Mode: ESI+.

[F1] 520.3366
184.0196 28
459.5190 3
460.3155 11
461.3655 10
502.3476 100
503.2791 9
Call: Best ion formula, uncertain: C26H51NO7P+. A better scan would help confirm this. Much of the strong signal is not assigned to this ion. Observed at 888 s.

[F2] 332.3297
91.0539 2
119.0851 72 C9H11+
136.1115 1
212.2361 19 C14H30N+
214.2519 3 C14H32N+
332.3296 100 C23H42N+ (precursor)
Call: Tentatively dodecyl-[(4-ethylphenyl)methyl]-dimethylazanium, CCCCCCCCCCCC[N+](C)(C)Cc1ccc(CC)cc1 or a related isomer (C23H42N, [M]+). (p = 0.52). Observed at 875 s.
Candidates for C23H42N [M]+, with the chance of each: 0.42 dodecyl-[(4-ethylphenyl)methyl]-dimethylazanium, CCCCCCCCCCCC[N+](C)(C)Cc1ccc(CC)cc1; 0.58 other

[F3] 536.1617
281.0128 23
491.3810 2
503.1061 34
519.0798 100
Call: Reads as siloxane background ion. A better scan would help confirm this. (p = 0.93). Observed at 1000 s.

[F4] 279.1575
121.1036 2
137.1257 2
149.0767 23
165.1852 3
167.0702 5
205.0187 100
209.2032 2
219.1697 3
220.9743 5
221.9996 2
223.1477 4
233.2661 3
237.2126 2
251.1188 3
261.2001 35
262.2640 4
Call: Ion formula C16H23O4+; adduct and structure open. A better scan would help confirm this. Much of the strong signal is not assigned to this ion. Observed at 855 s.

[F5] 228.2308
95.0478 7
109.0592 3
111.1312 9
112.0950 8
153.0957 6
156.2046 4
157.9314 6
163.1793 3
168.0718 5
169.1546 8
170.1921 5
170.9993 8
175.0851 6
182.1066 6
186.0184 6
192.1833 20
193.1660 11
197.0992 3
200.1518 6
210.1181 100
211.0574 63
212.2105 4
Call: Best ion formula, uncertain: C14H30NO+. Much of the strong signal is not assigned to this ion. Observed at 921 s.

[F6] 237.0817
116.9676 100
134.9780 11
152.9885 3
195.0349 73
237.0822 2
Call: Likely calcium adduct ion: CaC8H21O3S+. (p = 0.93). Observed at 957 s.

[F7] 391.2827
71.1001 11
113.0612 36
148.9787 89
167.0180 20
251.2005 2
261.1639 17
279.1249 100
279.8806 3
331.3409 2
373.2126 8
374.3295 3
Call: Best ion formula, uncertain: C24H39O4+. A better scan would help confirm this. Much of the strong signal is not assigned to this ion. Observed at 868 s.

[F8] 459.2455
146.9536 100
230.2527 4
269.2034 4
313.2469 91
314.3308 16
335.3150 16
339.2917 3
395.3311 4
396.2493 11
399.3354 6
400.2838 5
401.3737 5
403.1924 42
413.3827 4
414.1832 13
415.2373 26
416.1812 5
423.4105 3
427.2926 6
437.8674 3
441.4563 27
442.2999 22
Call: Best ion formula, uncertain: C21H41NaO7P+. A better scan would help confirm this. Observed at 973 s.

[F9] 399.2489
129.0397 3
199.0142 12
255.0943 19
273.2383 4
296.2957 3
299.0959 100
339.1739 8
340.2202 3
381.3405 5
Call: Ion formula C18H40O7P+; adduct and structure open. A better scan would help confirm this. Much of the strong signal is not assigned to this ion. Observed at 881 s.

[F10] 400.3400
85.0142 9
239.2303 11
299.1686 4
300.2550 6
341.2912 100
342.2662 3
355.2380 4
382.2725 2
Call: Best ion formula, uncertain: C23H46NO4+. (p = 0.61). Observed at 970 s.

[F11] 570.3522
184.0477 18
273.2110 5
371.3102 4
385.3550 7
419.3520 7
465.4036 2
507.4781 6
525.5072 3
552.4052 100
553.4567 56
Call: Ion formula C30H53NO7P+; adduct and structure open. A better scan would help confirm this. Much of the strong signal is not assigned to this ion. Observed at 924 s.

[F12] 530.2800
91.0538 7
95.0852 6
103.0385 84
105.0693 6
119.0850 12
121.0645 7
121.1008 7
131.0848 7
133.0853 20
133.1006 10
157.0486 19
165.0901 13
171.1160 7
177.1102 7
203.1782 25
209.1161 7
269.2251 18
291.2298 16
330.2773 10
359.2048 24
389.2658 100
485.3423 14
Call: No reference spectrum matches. No confident formula. By mass alone: 171.1160 C13H15+, 133.1006 C10H13+, 133.0853 C6H13O3+, 131.0848 C10H11+, 121.1008 C9H13+, 121.0645 C8H9O+, 119.0850 C9H11+, 105.0693 C8H9+, 103.0385 C4H7O3+, 95.0852 C7H11+, 91.0538 C7H7+. Possible markers: 133.0853 (polyethylene glycol unit). Observed at 846 s.

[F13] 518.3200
104.1065 3
146.9811 72 C2H5NaO4P+
313.2722 43 C19H37O3+
335.2540 2
459.2458 100 C21H41NaO7P+ (loss of C3H9N)
518.3192 32 C24H50NNaO7P+ (precursor)
Call: Ion C24H50NNaO7P+, likely [M+Na]+ of C24H50NO7P; structure open. (p = 1.00). Observed at 889 s.

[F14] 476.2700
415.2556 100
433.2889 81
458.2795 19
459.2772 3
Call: Ion formula C21H44NNaO7P+; adduct and structure open. A better scan would help confirm this. Much of the strong signal is not assigned to this ion. Observed at 991 s.

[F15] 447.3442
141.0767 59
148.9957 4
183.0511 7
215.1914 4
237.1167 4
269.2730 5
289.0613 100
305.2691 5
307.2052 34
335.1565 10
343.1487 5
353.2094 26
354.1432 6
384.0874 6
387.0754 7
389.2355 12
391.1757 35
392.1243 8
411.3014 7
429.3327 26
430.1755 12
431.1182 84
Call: Best ion formula, uncertain: C28H47O4+. Much of the strong signal is not assigned to this ion. Observed at 901 s.

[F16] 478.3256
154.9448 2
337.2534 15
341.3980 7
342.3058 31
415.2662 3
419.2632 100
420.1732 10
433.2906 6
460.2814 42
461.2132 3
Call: Ion formula C24H49NO6P+; adduct and structure open. A better scan would help confirm this. Observed at 908 s.

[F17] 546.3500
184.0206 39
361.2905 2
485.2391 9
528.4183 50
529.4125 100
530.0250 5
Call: Best ion formula, uncertain: C26H54NNaO7P+. Much of the strong signal is not assigned to this ion. Observed at 853 s.

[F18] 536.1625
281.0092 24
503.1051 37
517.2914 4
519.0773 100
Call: Reads as siloxane background ion. A better scan would help confirm this. (p = 0.93). Observed at 875 s.

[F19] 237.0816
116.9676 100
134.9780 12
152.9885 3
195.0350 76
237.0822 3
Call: Likely calcium adduct ion: CaC8H21O3S+. (p = 0.93). Observed at 895 s.

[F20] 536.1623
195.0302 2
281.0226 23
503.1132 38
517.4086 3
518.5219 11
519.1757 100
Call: Reads as siloxane background ion. A better scan would help confirm this. (p = 0.93). Observed at 935 s.

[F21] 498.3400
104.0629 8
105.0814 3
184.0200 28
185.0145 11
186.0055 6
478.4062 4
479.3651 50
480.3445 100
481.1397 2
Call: Best ion formula, uncertain: C27H48NO7+. A better scan would help confirm this. Much of the strong signal is not assigned to this ion. Observed at 948 s.

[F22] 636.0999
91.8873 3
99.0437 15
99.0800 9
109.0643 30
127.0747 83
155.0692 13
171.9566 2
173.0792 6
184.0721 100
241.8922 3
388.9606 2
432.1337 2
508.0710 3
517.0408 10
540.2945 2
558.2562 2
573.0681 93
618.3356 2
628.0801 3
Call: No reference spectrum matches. No confident formula. By mass alone: 127.0747 C7H11O2+, 109.0643 C7H9O+, 99.0800 C6H11O+, 99.0437 C5H7O2+. Observed at 936 s.

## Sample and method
Sample origin: Mus musculus
Instrument: LTQ Orbitrap Velos
Sample metadata: method: lipidomics LC-MS/MS positive mode, LTQ Orbitrap Velos; time: 4 days; material: lung
Dataset: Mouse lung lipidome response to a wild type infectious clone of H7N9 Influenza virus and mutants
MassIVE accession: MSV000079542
